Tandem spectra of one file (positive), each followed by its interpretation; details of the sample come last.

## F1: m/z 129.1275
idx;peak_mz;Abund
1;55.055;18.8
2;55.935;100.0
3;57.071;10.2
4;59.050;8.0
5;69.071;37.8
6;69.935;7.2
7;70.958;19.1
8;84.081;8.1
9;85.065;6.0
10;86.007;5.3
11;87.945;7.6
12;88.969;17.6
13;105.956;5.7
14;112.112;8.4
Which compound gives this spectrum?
Likely formula C8H16O ([M+H]+, ion C8H17O+). tR 341 s.

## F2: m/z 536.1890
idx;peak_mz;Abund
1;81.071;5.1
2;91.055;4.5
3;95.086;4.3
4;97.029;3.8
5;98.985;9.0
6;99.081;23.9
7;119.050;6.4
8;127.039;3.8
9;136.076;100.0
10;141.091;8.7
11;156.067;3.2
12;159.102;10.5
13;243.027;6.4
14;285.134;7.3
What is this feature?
Small ions: 159.102 C8H15O3+, 141.091 C8H13O2+, 136.076 C8H10NO+, 99.081 C6H11O+, 81.071 C6H9+. Ranked ion formulas (unconfirmed): C27H31NNaO9+ 0.31. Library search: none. tR 354 s.

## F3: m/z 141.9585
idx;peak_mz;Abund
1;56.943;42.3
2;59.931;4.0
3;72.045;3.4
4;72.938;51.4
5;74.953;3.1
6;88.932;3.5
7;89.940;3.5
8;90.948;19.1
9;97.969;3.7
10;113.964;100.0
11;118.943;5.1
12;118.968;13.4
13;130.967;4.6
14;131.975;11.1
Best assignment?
Reads as inorganic or metal-containing ion. (p = 0.80). tR 337 s.

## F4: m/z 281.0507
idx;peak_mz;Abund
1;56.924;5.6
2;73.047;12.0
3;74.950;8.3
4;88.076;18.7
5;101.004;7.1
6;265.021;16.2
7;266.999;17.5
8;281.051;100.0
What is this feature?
Reads as siloxane background ion. A better scan would help confirm this. (p = 0.93). tR 333 s.

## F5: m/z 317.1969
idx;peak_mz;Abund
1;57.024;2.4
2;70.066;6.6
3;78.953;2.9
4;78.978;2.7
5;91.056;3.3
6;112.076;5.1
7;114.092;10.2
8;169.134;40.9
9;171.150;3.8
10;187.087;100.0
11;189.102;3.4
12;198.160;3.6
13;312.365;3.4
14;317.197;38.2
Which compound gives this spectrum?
Ion formula probably C17H25N4O2+. (p = 0.51). tR 339 s.
Annotated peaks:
  70.066 = C4H8N+
  112.076 = C6H10NO+
  114.092 = C6H12NO+
  169.134 = C9H17N2O+
  187.087 = C11H11N2O+
  317.197 = C17H25N4O2+ precursor

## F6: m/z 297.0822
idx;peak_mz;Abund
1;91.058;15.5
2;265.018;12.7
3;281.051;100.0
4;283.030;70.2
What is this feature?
Ion formula probably C14H18ClN2OS+. tR 333 s.

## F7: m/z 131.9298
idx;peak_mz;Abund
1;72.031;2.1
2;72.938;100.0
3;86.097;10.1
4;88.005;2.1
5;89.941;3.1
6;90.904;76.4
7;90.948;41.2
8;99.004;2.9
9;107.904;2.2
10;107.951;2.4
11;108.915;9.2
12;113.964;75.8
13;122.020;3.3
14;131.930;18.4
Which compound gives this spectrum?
Reads as inorganic or metal-containing ion. (p = 0.80). tR 340 s.

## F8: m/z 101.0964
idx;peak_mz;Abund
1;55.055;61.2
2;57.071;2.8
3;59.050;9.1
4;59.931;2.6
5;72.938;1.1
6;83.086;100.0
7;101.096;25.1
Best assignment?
Likely formula C6H12O ([M+H]+, ion C6H13O+). (p = 0.74). tR 341 s.
Annotated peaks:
  55.055 = C4H7+ (C2H6O lost)
  59.050 = C3H7O+ (C3H6 lost)
  83.086 = C6H11+ (H2O lost)
  101.096 = C6H13O+ precursor

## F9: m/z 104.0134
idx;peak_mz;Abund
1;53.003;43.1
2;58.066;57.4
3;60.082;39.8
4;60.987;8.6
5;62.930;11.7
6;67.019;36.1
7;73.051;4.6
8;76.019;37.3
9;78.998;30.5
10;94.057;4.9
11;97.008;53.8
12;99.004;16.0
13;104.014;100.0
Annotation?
Losses from the precursor: CO to 76.019. Small ions: 67.019 C4H3O+. Formula: undetermined. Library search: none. tR 352 s.

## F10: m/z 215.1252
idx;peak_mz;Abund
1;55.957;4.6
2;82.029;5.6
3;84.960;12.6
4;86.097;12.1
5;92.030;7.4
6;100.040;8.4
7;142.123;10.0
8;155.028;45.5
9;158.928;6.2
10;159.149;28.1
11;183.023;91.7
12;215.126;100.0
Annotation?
Small ions: 142.123 C8H16NO+, 86.097 C5H12N+. Formula: undetermined. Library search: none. tR 354 s.

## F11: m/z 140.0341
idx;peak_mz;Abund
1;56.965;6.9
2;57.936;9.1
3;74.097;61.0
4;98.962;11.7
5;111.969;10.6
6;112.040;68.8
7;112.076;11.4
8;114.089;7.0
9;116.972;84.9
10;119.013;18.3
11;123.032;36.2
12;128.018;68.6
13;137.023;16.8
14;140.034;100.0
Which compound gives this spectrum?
Likely formula C6H5NO3 ([M+H]+, ion C6H6NO3+). tR 353 s.

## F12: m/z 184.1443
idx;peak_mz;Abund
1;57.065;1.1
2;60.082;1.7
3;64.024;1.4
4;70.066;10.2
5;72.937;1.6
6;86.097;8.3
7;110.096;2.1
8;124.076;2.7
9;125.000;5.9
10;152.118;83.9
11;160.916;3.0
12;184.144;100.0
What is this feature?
Likely formula C9H17N3O ([M+H]+, ion C9H18N3O+). (p = 0.78). tR 356 s.
Annotated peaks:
  70.066 = C4H8N+
  86.097 = C5H12N+ (C4H6N2O lost)
  152.118 = C8H14N3+ (CH4O lost)
  184.144 = C9H18N3O+ precursor

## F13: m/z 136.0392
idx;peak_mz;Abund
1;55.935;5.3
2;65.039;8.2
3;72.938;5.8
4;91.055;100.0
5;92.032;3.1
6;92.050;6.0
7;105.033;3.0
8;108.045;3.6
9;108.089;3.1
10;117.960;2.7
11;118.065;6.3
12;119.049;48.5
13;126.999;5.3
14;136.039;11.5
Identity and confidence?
Ion formula probably C7H6NO2+. tR 353 s.

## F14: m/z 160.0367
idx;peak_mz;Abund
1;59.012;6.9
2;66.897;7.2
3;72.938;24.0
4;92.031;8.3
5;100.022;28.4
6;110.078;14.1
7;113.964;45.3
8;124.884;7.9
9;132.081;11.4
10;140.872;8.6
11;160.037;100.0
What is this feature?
Composition C7H7NNaO2+; not identified further. This ion alone may not settle the call. tR 332 s.

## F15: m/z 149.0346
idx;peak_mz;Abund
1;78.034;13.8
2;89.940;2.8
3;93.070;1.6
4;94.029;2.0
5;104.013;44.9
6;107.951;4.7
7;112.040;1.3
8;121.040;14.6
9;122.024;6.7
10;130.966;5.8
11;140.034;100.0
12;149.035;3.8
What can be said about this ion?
Composition C7H5N2O2+; not identified further. This ion alone may not settle the call. Some main peaks are unassigned, so the spectrum may be mixed. tR 352 s.

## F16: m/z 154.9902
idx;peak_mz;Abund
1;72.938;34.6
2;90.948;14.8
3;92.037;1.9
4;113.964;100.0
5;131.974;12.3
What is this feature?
Reads as inorganic or metal-containing ion. (p = 0.80). tR 339 s.

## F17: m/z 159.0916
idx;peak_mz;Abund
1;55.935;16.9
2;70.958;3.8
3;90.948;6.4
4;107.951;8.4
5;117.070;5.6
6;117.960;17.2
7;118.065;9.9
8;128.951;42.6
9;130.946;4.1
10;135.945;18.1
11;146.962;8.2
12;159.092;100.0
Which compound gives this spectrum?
Reads as inorganic or metal-containing ion. A better scan would help confirm this. (p = 0.78). tR 340 s.

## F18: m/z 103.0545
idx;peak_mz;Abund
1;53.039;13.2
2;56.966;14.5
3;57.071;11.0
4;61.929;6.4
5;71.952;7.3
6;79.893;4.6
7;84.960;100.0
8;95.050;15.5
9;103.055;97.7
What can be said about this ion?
Composition C8H7+; not identified further. A better scan would help confirm this. Some main peaks are unassigned, so the spectrum may be mixed. tR 338 s.

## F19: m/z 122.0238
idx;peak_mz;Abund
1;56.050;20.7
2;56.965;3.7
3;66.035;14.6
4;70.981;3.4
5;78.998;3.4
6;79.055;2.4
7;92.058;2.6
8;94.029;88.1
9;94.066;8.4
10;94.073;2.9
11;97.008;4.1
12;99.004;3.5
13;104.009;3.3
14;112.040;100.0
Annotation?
Composition C6H4NO2+; not identified further. Possibly formed in the source. tR 352 s.

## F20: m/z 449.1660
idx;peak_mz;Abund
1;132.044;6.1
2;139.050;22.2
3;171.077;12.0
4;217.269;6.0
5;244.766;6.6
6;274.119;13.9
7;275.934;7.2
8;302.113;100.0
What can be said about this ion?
Likely formula C20H24N4O8 ([M+H]+, ion C20H25N4O8+). tR 350 s.

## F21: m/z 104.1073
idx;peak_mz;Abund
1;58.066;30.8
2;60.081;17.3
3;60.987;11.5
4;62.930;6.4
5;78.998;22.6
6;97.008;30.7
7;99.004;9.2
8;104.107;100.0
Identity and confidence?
[M]+ of C5H14NO; probably Choline, C[N+](C)(C)CCO or a near isomer. tR 357 s.

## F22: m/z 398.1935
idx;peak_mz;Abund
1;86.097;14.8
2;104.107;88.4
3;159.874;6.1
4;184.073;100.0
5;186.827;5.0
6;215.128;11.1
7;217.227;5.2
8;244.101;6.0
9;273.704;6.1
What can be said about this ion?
Likely formula C16H32NO8P ([M+H]+, ion C16H33NO8P+). Likely class: Glycerophospholipids. (p = 0.81). tR 355 s.
Annotated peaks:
  86.097 = C5H12N+
  104.107 = C5H14NO+
  184.073 = C5H15NO4P+
  215.128 = C11H19O4+
Structure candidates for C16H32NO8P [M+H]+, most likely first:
  CCCC(=O)OCC(COP(=O)([O-])OCC[N+](C)(C)C)OC(=O)CCC: 16%
  CCCCCC(=O)OCC(COP(=O)([O-])OCC[N+](C)(C)C)OC(C)=O: 7%
  not listed: 77%

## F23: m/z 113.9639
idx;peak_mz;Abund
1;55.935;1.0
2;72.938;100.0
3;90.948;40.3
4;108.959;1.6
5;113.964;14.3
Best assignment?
Reads as iron adduct ion (FeC2H4NO+). (p = 0.96). tR 347 s.

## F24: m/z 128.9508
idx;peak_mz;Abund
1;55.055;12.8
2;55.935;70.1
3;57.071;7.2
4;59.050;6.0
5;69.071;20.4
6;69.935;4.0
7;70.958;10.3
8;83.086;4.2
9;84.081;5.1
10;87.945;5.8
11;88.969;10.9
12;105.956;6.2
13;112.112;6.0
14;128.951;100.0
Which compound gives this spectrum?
Reads as iron adduct ion (FeC2H3NO2+). A better scan would help confirm this. (p = 0.95). tR 350 s.

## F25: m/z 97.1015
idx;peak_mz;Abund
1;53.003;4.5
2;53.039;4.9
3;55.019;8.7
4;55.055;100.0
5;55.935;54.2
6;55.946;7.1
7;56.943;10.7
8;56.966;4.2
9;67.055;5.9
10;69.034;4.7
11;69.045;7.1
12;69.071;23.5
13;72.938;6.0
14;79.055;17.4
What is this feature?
Losses from the precursor: C2H4 to 69.071, C3H6 to 55.055. Small ions: 69.071 C5H9+, 67.055 C5H7+. Formula: undetermined. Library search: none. tR 355 s.

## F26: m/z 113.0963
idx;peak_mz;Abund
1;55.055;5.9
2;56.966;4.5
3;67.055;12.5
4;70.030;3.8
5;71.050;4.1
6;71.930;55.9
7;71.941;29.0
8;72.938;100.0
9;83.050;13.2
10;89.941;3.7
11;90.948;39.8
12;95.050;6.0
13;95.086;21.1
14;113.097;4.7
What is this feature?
Ion formula probably C7H13O+. Some main peaks are unassigned, so the spectrum may be mixed. tR 355 s.

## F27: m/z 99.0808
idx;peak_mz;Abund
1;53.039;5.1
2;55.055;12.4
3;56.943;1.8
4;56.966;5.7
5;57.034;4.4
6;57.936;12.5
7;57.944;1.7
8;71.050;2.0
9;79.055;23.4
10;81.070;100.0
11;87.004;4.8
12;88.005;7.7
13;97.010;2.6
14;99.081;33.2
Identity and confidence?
Likely formula C6H10O ([M+H]+, ion C6H11O+). (p = 0.79). tR 346 s.
Annotated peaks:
  53.039 = C4H5+ (C2H6O lost)
  55.055 = C4H7+ (C2H4O lost)
  57.034 = C3H5O+ (C3H6 lost)
  81.070 = C6H9+ (H2O lost)
  99.081 = C6H11O+ precursor
Structure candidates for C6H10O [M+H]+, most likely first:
  Cyclohexanone, O=C1CCCCC1: 10%
  not listed: 90%

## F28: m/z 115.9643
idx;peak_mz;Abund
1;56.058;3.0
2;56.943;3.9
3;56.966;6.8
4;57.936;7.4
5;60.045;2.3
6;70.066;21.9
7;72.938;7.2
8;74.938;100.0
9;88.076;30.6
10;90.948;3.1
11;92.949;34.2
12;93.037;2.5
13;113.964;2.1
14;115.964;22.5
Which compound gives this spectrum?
Reads as nickel adduct ion (NiC2H4NO+). (p = 0.82). tR 341 s.

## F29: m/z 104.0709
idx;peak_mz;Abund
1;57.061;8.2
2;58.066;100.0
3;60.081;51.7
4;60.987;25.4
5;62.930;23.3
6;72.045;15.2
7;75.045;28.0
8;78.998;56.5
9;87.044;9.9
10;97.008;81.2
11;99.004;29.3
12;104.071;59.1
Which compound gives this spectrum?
Likely formula C4H9NO2 ([M+H]+, ion C4H10NO2+). tR 335 s.

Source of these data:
Organism or sample type: Caenorhabditis elegans
Mass spectrometer: Q Exactive HF
Sample: method: MS2 acquisition: top5; genotype: wild type (N2); material: worm body (endo-metabolome)
Dataset: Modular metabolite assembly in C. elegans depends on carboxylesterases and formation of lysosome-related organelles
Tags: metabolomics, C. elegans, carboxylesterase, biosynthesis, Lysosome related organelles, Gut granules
